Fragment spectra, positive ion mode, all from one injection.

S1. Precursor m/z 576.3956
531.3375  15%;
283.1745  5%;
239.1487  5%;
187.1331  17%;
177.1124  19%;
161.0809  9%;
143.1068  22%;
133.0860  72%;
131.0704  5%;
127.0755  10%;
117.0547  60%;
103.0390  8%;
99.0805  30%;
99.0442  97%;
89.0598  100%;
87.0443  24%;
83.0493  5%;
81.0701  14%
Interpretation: C26H58NO12+; most likely C26H54O12 as [M+NH4]+. No structure assigned. Retention 315 s.
Assigned peaks: m/z 81.0701 C6H9+ | m/z 83.0493 C5H7O+ | m/z 87.0443 C4H7O2+ | m/z 89.0598 C4H9O2+ | m/z 99.0442 C5H7O2+ | m/z 99.0805 C6H11O+ | m/z 103.0390 C4H7O3+ | m/z 117.0547 C5H9O3+ | m/z 127.0755 C7H11O2+ | m/z 131.0704 C6H11O3+ | m/z 143.1068 C8H15O2+ | m/z 161.0809 C7H13O4+ | m/z 177.1124 C8H17O4+ | m/z 187.1331 C10H19O3+ | m/z 239.1487 C10H23O6+ | m/z 283.1745 C12H27O7+ | m/z 531.3375 C24H51O12+
Candidates for C26H54O12 [M+NH4]+, with the chance of each: 0.10 CCCCOCCOCCOCCOCCOCCOCCOCCOCCOCCOCCOCCO | 0.90 something else

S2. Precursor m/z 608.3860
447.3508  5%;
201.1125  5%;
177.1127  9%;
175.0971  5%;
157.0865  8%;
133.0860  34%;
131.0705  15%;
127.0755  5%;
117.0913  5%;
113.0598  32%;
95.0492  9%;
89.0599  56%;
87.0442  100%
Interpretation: [M+NH4]+ of C26H54O14, probably HO-PEG13-OH, OCCOCCOCCOCCOCCOCCOCCOCCOCCOCCOCCOCCOCCO. Likely class: Organooxygen compounds. Retention 315 s.
Assigned peaks: m/z 87.0442 C4H7O2+ | m/z 89.0599 C4H9O2+ (piece *CCOCCO) | m/z 95.0492 C6H7O+ | m/z 113.0598 C6H9O2+ | m/z 117.0913 C6H13O2+ | m/z 127.0755 C7H11O2+ | m/z 131.0705 C6H11O3+ | m/z 157.0865 C8H13O3+ | m/z 175.0971 C8H15O4+ | m/z 177.1127 C8H17O4+ (piece *CCOCCOCCOCCO) | m/z 201.1125 C10H17O4+
Candidates for C26H54O14 [M+NH4]+, with the chance of each: 0.79 HO-PEG13-OH, OCCOCCOCCOCCOCCOCCOCCOCCOCCOCCOCCOCCOCCO | 0.21 something else

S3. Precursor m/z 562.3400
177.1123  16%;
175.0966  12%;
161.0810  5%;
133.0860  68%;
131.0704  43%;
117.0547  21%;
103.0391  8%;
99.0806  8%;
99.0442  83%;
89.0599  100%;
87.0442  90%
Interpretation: By mass alone: 161.0810 C7H13O4+, 131.0704 C6H11O3+, 117.0547 C5H9O3+, 103.0391 C4H7O3+, 99.0806 C6H11O+, 99.0442 C5H7O2+, 89.0599 C4H9O2+, 87.0442 C4H7O2+. Candidate ion formulas, none certain: C28H52NO8S+ (score 0.39, explains 95%). Retention 313 s.

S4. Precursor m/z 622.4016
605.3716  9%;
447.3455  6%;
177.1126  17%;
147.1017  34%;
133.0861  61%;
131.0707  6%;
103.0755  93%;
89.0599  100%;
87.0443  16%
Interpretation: [M+NH4]+ of C27H56O14; best candidate, uncertain: COCCOCCOCCOCCOCCOCCOCCOCCOCCOCCOCCOCCOCCO. Retention 308 s.
Assigned peaks: m/z 87.0443 C4H7O2+ | m/z 89.0599 C4H9O2+ | m/z 103.0755 C5H11O2+ | m/z 131.0707 C6H11O3+ | m/z 147.1017 C7H15O3+ | m/z 177.1126 C8H17O4+
Candidates for C27H56O14 [M+NH4]+, with the chance of each: 0.64 COCCOCCOCCOCCOCCOCCOCCOCCOCCOCCOCCOCCOCCO | 0.36 something else

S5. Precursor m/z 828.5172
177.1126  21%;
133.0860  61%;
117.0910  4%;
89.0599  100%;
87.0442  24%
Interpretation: [M+NH4]+ of C36H74O19; best candidate, uncertain: OCCOCCOCCOCCOCCOCCOCCOCCOCCOCCOCCOCCOCCOCCOCCOCCOCCOCCO. Retention 314 s.
Assigned peaks: m/z 87.0442 C4H7O2+ | m/z 89.0599 C4H9O2+ | m/z 117.0910 C6H13O2+ | m/z 177.1126 C8H17O4+
Candidates for C36H74O19 [M+NH4]+, with the chance of each: 0.70 OCCOCCOCCOCCOCCOCCOCCOCCOCCOCCOCCOCCOCCOCCOCCOCCOCCOCCO | 0.30 something else

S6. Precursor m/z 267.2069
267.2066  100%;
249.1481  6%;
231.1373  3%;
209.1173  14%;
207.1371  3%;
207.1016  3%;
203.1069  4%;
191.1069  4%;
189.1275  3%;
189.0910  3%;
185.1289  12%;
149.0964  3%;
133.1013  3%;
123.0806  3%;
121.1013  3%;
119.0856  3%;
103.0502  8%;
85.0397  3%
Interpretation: Best ion formula, uncertain: C15H27N2O2+. This spectrum alone may not be enough to confirm it. Retention 310 s.
Assigned peaks: m/z 85.0397 C3H5N2O+ | m/z 103.0502 C3H7N2O2+ | m/z 119.0856 C9H11+ | m/z 121.1013 C9H13+ | m/z 123.0806 C8H11O+ | m/z 149.0964 C10H13O+ | m/z 185.1289 C9H17N2O2+ | m/z 189.1275 C13H17O+ | m/z 267.2066 precursor

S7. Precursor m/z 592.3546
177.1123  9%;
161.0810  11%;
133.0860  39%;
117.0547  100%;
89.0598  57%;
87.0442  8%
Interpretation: [M+NH4]+ of C25H50O14, probably COC(=O)COCCOCCOCCOCCOCCOCCOCCOCCOCCOCCOCCO. Retention 306 s.
Assigned peaks: m/z 87.0442 C4H7O2+ | m/z 89.0598 C4H9O2+ (piece *CCOCCO) | m/z 117.0547 C5H9O3+ | m/z 161.0810 C7H13O4+ | m/z 177.1123 C8H17O4+ (piece *CCOCCOCCOCCO)
Candidates for C25H50O14 [M+NH4]+, with the chance of each: 0.74 COC(=O)COCCOCCOCCOCCOCCOCCOCCOCCOCCOCCOCCO | 0.26 something else

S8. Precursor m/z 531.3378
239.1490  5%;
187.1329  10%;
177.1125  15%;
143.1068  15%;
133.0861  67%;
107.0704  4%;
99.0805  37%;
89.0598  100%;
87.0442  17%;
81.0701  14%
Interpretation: C24H51O12+; most likely C24H50O12 as [M+H]+. No structure assigned. Retention 315 s.
Assigned peaks: m/z 81.0701 C6H9+ | m/z 87.0442 C4H7O2+ | m/z 89.0598 C4H9O2+ | m/z 99.0805 C6H11O+ | m/z 107.0704 C4H11O3+ | m/z 143.1068 C8H15O2+ | m/z 177.1125 C8H17O4+ | m/z 187.1329 C10H19O3+ | m/z 239.1490 C10H23O6+
Candidates for C24H50O12 [M+H]+, with the chance of each: 0.12 CCC(COCCOCCOCCO)(COCCOCCOCCO)COCCOCCOCCO | 0.05 OCCOCCOCCOCCOCCOCCCCC(O)COCCOCCOCCOCCO (in silico) | 0.83 something else

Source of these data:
Source given for the study: environmental samples
Instrument: Q Exactive
This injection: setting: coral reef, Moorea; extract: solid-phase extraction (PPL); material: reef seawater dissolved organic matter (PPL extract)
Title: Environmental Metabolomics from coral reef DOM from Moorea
